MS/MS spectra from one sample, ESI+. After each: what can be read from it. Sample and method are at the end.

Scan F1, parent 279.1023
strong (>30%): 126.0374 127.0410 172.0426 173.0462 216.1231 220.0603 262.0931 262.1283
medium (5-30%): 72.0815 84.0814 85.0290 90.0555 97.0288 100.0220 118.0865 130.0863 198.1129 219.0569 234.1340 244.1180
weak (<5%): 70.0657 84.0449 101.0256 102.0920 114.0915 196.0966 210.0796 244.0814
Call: Fragments with one fitting formula: 130.0863 C6H12NO2+, 118.0865 C5H12NO2+, 97.0288 C5H5O2+, 90.0555 C3H8NO2+, 85.0290 C4H5O2+, 84.0814 C5H10N+. Formula: undetermined. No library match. It comes off at 92 s.

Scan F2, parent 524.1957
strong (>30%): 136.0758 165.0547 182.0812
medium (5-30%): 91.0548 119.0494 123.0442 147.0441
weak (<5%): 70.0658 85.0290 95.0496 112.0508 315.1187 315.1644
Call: Fragments with one fitting formula: 136.0758 C8H10NO+, 123.0442 C7H7O2+, 91.0548 C7H7+. Commonly read as 136.0758 (tyrosine immonium), though other structures fit. Formula: undetermined. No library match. It comes off at 91 s.

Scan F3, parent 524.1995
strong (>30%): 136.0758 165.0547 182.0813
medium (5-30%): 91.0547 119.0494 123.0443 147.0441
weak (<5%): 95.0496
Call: Fragments with one fitting formula: 136.0758 C8H10NO+, 123.0443 C7H7O2+, 91.0547 C7H7+. Commonly read as 136.0758 (tyrosine immonium), though other structures fit. Formula: undetermined. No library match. It comes off at 121 s.

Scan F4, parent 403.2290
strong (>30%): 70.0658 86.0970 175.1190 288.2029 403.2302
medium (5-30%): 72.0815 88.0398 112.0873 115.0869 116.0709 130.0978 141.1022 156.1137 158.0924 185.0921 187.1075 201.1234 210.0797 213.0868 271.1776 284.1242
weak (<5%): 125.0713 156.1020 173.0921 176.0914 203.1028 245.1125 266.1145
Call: Tentatively aspartylleucylarginine, CC(C)CC(NC(=O)C(N)CC(=O)O)C(=O)NC(CCCN=C(N)N)C(=O)O or a related isomer (C16H30N6O6, [M+H]+). Class: Polypeptides. It comes off at 114 s.
Peaks: m/z 403.2302 C16H31N6O6+ precursor; m/z 288.2029 C12H26N5O3+; m/z 284.1242 C12H18N3O5+; m/z 271.1776 C12H23N4O3+; m/z 213.0868 C9H13N2O4+; m/z 203.1028 C8H15N2O4+; m/z 201.1234 C9H17N2O3+; m/z 187.1075 C8H15N2O3+; m/z 185.0921 C8H13N2O3+; m/z 176.0914 C7H14NO4+; m/z 175.1190 C6H15N4O2+; m/z 173.0921 C7H13N2O3+; m/z 158.0924 C6H12N3O2+; m/z 156.1137 C7H14N3O+; m/z 156.1020 C8H14NO2+; m/z 141.1022 C7H13N2O+; m/z 130.0978 C5H12N3O+; m/z 125.0713 C6H9N2O+; m/z 116.0709 C5H10NO2+; m/z 115.0869 C5H11N2O+; m/z 112.0873 C5H10N3+; m/z 88.0398 C3H6NO2+; m/z 86.0970 C5H12N+; m/z 72.0815 C4H10N+; m/z 70.0658 C4H8N+
Structure candidates for C16H30N6O6 [M+H]+, most likely first: 0.29 aspartylleucylarginine, CC(C)CC(NC(=O)C(N)CC(=O)O)C(=O)NC(CCCN=C(N)N)C(=O)O; 0.10 Asp-Ile-Arg, CCC(C)C(NC(=O)C(N)CC(=O)O)C(=O)NC(CCCN=C(N)N)C(=O)O; 0.61 other

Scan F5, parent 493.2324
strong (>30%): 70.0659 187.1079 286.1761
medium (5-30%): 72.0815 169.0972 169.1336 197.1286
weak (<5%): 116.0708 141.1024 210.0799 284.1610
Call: Fragments with one fitting formula: 169.1336 C9H17N2O+, 169.0972 C8H13N2O2+. Formula: undetermined. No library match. It comes off at 126 s.

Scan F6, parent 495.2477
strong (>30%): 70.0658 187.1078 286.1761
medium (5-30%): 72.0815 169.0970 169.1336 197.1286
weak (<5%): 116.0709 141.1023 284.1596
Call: Fragments with one fitting formula: 169.1336 C9H17N2O+, 169.0970 C8H13N2O2+. Formula: undetermined. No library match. It comes off at 123 s.

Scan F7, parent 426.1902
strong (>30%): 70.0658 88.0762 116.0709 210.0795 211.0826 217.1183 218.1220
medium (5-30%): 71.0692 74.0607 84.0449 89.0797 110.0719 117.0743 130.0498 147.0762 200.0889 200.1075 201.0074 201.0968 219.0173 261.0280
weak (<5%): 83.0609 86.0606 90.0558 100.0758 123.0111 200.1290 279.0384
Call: Fragments with one fitting formula: 147.0762 C5H11N2O3+, 130.0498 C5H8NO3+, 116.0709 C5H10NO2+, 110.0719 C5H8N3+, 88.0762 C4H10NO+, 84.0449 C4H6NO+. Formula: undetermined. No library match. It comes off at 93 s.

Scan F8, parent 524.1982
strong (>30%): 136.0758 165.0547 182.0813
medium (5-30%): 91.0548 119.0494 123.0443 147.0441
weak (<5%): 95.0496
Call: Ranked ion formulas (unconfirmed): C21H34NO14+ (98% of fragment height). The first would be C21H30O14 as [M+NH4]+. Under C21H34NO14+: peaks explained: 182.0813 C9H12NO3+, 165.0547 C9H9O3+, 147.0441 C9H7O2+, 123.0443 C7H7O2+, 119.0494 C8H7O+, 91.0548 C7H7+. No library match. It comes off at 123 s.

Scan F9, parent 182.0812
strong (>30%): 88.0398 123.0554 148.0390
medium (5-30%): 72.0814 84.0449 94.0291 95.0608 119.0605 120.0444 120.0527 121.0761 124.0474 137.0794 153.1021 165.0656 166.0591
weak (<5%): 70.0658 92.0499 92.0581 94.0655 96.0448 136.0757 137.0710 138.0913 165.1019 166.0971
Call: Ion C9H12NO3+, likely [M+H]+ of C9H11NO3; structure open. It comes off at 103 s.
Peaks: m/z 148.0390 C8H6NO2+; m/z 138.0913 C8H12NO+; m/z 120.0444 C7H6NO+; m/z 94.0291 C5H4NO+; m/z 88.0398 C3H6NO2+; m/z 84.0449 C4H6NO+
Structure candidates for C9H11NO3 [M+H]+, most likely first: 0.14 Tyrosine, NC(Cc1ccc(O)cc1)C(=O)O; 0.86 other

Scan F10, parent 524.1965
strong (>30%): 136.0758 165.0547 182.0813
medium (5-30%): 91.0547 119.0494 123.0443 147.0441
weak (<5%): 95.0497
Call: Ranked ion formulas (unconfirmed): C21H34NO14+ (98% of fragment height). The first would be C21H30O14 as [M+NH4]+. Under C21H34NO14+: peaks explained: 182.0813 C9H12NO3+, 165.0547 C9H9O3+, 147.0441 C9H7O2+, 123.0443 C7H7O2+, 119.0494 C8H7O+, 91.0547 C7H7+. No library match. It comes off at 121 s.

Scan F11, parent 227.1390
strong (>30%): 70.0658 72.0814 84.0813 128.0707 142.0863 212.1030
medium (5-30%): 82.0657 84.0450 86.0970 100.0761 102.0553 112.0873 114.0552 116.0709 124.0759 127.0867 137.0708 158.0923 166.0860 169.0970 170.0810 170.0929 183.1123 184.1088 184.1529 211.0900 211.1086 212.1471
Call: Ion C11H19N2O3+, likely [M+H]+ of C11H18N2O3; structure open. Class: Carboxylic acids and derivatives. It comes off at 128 s.
Peaks: m/z 211.1086 C10H15N2O3+; m/z 183.1123 C9H15N2O2+; m/z 170.0810 C8H12NO3+; m/z 169.0970 C8H13N2O2+; m/z 166.0860 C9H12NO2+; m/z 142.0863 C7H12NO2+; m/z 137.0708 C7H9N2O+; m/z 128.0707 C6H10NO2+; m/z 127.0867 C6H11N2O+; m/z 124.0759 C7H10NO+; m/z 116.0709 C5H10NO2+; m/z 114.0552 C5H8NO2+; m/z 102.0553 C4H8NO2+; m/z 100.0761 C5H10NO+; m/z 86.0970 C5H12N+; m/z 84.0813 C5H10N+; m/z 84.0450 C4H6NO+; m/z 82.0657 C5H8N+; m/z 72.0814 C4H10N+; m/z 70.0658 C4H8N+

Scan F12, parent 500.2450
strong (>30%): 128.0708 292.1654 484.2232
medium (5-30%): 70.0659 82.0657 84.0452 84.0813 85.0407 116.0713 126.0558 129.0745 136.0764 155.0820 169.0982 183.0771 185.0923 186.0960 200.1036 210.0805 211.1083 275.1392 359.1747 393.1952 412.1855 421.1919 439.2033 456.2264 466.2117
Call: Fragments with one fitting formula: 155.0820 C7H11N2O2+, 128.0708 C6H10NO2+, 84.0813 C5H10N+, 82.0657 C5H8N+. Formula: undetermined. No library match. It comes off at 135 s.

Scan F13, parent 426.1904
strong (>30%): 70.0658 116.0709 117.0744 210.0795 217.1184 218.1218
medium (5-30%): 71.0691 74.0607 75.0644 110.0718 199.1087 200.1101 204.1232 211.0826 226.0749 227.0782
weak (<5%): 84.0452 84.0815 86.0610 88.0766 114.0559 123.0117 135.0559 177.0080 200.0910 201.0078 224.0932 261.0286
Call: Fragments with one fitting formula: 116.0709 C5H10NO2+, 110.0718 C5H8N3+. Formula: undetermined. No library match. It comes off at 100 s.

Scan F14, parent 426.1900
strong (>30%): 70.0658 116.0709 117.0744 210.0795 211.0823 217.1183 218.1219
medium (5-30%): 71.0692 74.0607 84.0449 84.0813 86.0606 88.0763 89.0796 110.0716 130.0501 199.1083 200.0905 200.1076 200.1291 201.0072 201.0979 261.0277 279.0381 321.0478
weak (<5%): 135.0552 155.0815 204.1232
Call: Fragments with one fitting formula: 130.0501 C5H8NO3+, 116.0709 C5H10NO2+, 110.0716 C5H8N3+, 88.0763 C4H10NO+, 86.0606 C4H8NO+, 84.0813 C5H10N+, 84.0449 C4H6NO+. Formula: undetermined. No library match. It comes off at 94 s.

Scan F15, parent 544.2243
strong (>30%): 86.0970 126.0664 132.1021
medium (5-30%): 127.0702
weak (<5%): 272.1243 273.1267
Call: Fragments with one fitting formula: 132.1021 C6H14NO2+, 126.0664 C5H8N3O+, 86.0970 C5H12N+. Commonly read as 86.0970 (leucine or isoleucine immonium), though other structures fit. Ranked ion formulas (unconfirmed): C22H34N5O11+ (88% of fragment height). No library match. It comes off at 113 s.

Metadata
Organism: Streptomyces clavuligerus
MS platform: Q Exactive
Run details: genotype: nocE overexpression; extract: methanol
Data set: Comparative genomics metabolomics analysis of Streptomyces species
Keywords: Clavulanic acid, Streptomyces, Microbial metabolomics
